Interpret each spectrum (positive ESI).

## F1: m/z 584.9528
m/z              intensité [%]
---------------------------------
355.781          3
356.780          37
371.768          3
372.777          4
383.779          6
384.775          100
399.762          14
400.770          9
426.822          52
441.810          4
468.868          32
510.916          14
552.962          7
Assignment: Reads as inorganic or metal-containing ion. Confidence 0.80. Eluted at 55.7 min.

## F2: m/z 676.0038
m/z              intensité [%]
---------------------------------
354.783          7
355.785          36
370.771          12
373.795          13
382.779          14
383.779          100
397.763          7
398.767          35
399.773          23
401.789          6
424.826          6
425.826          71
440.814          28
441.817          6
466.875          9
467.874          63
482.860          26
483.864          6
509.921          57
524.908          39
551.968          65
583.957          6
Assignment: Reads as inorganic or metal-containing ion. Confidence 0.80. Eluted at 55.8 min.

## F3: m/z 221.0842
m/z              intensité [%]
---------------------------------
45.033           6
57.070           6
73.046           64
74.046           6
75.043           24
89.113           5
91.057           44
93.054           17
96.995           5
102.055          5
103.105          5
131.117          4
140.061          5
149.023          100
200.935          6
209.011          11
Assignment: By mass alone: 57.070 C4H9+, 45.033 C2H5O+. Eluted at 55.8 min.

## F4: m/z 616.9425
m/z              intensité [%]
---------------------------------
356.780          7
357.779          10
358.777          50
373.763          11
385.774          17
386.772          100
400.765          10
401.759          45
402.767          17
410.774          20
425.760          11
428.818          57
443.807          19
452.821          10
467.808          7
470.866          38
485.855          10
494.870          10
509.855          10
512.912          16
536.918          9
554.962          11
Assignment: Reads as inorganic or metal-containing ion. Confidence 0.80. Eluted at 55.8 min.

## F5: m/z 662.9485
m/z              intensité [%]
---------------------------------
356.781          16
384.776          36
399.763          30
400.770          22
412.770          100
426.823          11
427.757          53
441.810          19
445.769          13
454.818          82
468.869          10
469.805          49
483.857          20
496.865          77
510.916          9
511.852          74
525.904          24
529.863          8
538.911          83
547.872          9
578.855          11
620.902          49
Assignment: Reads as inorganic or metal-containing ion. Confidence 0.80. Eluted at 55.8 min.

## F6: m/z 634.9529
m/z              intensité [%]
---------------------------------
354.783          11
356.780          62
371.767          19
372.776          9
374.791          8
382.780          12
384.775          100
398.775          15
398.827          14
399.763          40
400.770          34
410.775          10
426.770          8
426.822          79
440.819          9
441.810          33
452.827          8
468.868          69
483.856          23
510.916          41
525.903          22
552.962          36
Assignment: Reads as inorganic or metal-containing ion. Confidence 0.80. Eluted at 55.8 min.

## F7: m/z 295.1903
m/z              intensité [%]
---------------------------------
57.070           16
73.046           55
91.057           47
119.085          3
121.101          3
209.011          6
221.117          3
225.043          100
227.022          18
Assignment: Reads as siloxane background ion. Confidence 0.95. Eluted at 55.9 min.

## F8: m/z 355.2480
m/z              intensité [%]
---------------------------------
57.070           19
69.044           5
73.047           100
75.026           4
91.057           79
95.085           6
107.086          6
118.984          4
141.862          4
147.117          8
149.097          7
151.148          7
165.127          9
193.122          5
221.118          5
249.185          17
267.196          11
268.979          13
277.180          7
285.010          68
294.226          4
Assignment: Reads as siloxane background ion. Confidence 0.95. Eluted at 55.9 min.

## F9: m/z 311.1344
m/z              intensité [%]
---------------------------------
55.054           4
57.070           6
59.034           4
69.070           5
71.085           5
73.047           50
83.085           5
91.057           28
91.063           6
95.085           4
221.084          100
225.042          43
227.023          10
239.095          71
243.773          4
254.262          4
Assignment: Reads as siloxane background ion. Confidence 0.95. Eluted at 56.0 min.

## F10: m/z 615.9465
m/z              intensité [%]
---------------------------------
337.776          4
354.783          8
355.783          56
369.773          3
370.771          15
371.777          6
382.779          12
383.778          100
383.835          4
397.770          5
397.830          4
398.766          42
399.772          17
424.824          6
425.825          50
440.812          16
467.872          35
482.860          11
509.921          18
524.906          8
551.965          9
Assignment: Reads as inorganic or metal-containing ion. Confidence 0.80. Eluted at 56.0 min.

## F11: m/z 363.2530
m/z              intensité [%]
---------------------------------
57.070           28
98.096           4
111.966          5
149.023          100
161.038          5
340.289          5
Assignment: Tentatively Diheptyl phthalate, CCCCCCCOC(=O)c1ccccc1C(=O)OCCCCCCC or a related isomer (C22H34O4, [M+H]+). Confidence 0.66. Eluted at 56.0 min.
Chance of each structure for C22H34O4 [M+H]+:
- Diheptyl phthalate, CCCCCCCOC(=O)c1ccccc1C(=O)OCCCCCCC 0.49
- Diisoheptyl phthalate, CC(C)CCCCOC(=O)c1ccccc1C(=O)OCCCCC(C)C 0.13
- 2-tetradecoxycarbonylbenzoic acid, CCCCCCCCCCCCCCOC(=O)c1ccccc1C(=O)O 0.03
- 2-(12-methyltridecoxycarbonyl)benzoic acid, CC(C)CCCCCCCCCCCOC(=O)c1ccccc1C(=O)O 0.03
- Hexyl octyl phthalate, CCCCCCCCOC(=O)c1ccccc1C(=O)OCCCCCC 0.03
- other 0.29
Peak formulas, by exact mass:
- m/z 149.023 C8H5O3+
- m/z 57.070 C4H9+

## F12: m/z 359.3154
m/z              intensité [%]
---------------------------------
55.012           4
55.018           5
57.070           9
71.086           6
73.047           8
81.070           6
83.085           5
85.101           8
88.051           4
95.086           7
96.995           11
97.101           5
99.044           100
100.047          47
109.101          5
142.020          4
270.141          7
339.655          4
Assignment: Probably MG 18:0, C21H42O4, as [M+H]+. Confidence 0.74. Eluted at 56.1 min.
Peak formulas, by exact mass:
- m/z 109.101 C8H13+
- m/z 99.044 C5H7O2+
- m/z 97.101 C7H13+
- m/z 95.086 C7H11+
- m/z 85.101 C6H13+
- m/z 83.085 C6H11+
- m/z 81.070 C6H9+
- m/z 71.086 C5H11+
- m/z 57.070 C4H9+
- m/z 55.018 C3H3O+

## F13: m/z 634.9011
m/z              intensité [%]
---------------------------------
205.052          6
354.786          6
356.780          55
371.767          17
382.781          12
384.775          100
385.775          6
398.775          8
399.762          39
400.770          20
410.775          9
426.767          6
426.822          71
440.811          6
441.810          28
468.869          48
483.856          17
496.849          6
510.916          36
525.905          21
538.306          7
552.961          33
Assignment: Reads as inorganic or metal-containing ion. Confidence 0.80. Eluted at 56.1 min.

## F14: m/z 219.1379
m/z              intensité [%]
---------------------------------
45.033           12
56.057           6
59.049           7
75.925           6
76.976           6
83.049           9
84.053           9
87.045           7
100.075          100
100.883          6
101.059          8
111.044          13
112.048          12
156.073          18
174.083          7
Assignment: By mass alone: 111.044 C6H7O2+, 101.059 C5H9O2+, 83.049 C5H7O+, 59.049 C3H7O+, 45.033 C2H5O+. Eluted at 56.1 min.

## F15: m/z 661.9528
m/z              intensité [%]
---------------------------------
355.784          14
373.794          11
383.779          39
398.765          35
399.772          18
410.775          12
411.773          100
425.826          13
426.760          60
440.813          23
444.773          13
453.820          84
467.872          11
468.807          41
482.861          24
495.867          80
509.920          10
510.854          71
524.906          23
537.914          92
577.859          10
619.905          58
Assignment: Reads as inorganic or metal-containing ion. Confidence 0.80. Eluted at 56.1 min.

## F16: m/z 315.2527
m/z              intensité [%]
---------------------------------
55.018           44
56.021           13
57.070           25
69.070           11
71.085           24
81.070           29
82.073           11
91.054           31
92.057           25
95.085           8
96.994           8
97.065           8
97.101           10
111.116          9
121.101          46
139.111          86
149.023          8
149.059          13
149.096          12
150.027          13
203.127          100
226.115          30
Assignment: [M+H]+ of C18H34O4; probably Dibutyl sebacate, CCCCOC(=O)CCCCCCCCC(=O)OCCCC or a near isomer. Likely class: Fatty Acyls. Confidence 0.82. Eluted at 56.1 min.
Chance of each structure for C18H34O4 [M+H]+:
- Dibutyl sebacate, CCCCOC(=O)CCCCCCCCC(=O)OCCCC 0.44
- 10-octoxy-10-oxodecanoic acid, CCCCCCCCOC(=O)CCCCCCCCC(=O)O 0.19
- 10-(2-ethylhexoxy)-10-oxodecanoic acid, CCCCC(CC)COC(=O)CCCCCCCCC(=O)O 0.06
- bis(2-methylpropyl) decanedioate, CC(C)COC(=O)CCCCCCCCC(=O)OCC(C)C 0.03
- other 0.28
Peak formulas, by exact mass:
- m/z 203.127 C10H19O4+
- m/z 149.096 C10H13O+
- m/z 139.111 C9H15O+
- m/z 121.101 C9H13+
- m/z 111.116 C8H15+
- m/z 97.101 C7H13+
- m/z 97.065 C6H9O+
- m/z 95.085 C7H11+
- m/z 91.054 C7H7+
- m/z 81.070 C6H9+
- m/z 71.085 C5H11+
- m/z 69.070 C5H9+
- m/z 57.070 C4H9+
- m/z 55.018 C3H3O+

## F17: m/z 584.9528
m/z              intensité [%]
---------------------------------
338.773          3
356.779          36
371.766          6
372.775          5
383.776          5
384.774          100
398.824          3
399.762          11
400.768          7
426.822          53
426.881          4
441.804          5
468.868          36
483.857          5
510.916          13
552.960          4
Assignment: Reads as inorganic or metal-containing ion. Confidence 0.80. Eluted at 56.1 min.

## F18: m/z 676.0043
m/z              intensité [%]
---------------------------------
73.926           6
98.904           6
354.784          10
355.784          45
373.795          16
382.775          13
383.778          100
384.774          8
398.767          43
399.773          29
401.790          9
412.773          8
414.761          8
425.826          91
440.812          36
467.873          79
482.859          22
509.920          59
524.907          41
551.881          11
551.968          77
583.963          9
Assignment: Reads as inorganic or metal-containing ion. Confidence 0.80. Eluted at 56.1 min.

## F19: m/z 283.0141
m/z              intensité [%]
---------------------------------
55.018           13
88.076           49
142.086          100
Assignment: By mass alone: 55.018 C3H3O+. Eluted at 56.2 min.

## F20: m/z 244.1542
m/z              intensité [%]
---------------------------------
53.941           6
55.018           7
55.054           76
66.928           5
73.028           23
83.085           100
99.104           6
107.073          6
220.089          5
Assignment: Tentatively 1,6-Bis(acryloyloxy)hexane, C=CC(=O)OCCCCCCOC(=O)C=C or a related isomer (C12H18O4, [M+NH4]+). Confidence 0.67. Eluted at 56.3 min.
Chance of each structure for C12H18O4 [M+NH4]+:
- 1,6-Bis(acryloyloxy)hexane, C=CC(=O)OCCCCCCOC(=O)C=C 0.34
- (3-methyl-5-prop-2-enoyloxypentyl) prop-2-enoate, C=CC(=O)OCCC(C)CCOC(=O)C=C 0.04
- 5-prop-2-enoyloxyhexyl prop-2-enoate, C=CC(=O)OCCCCC(C)OC(=O)C=C 0.04
- other 0.58
Peak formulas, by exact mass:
- m/z 83.085 C6H11+
- m/z 73.028 C3H5O2+
- m/z 55.054 C4H7+
- m/z 55.018 C3H3O+

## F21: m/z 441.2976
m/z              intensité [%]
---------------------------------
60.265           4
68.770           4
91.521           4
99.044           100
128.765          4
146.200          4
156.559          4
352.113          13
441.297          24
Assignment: Best ion formula, uncertain: C26H42NaO4+. This ion alone may not settle the call. Confidence 0.69. Eluted at 56.4 min.
Peak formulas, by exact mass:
- m/z 441.297 C26H42NaO4+ precursor
- m/z 99.044 C5H7O2+

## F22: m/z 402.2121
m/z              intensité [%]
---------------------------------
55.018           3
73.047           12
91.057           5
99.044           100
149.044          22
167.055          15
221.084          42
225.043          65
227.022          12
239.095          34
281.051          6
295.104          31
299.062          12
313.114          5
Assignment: Reads as siloxane background ion. Confidence 0.95. Eluted at 56.4 min.

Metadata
Species: Homo sapiens
Acquired on: Orbitrap Eclipse
Study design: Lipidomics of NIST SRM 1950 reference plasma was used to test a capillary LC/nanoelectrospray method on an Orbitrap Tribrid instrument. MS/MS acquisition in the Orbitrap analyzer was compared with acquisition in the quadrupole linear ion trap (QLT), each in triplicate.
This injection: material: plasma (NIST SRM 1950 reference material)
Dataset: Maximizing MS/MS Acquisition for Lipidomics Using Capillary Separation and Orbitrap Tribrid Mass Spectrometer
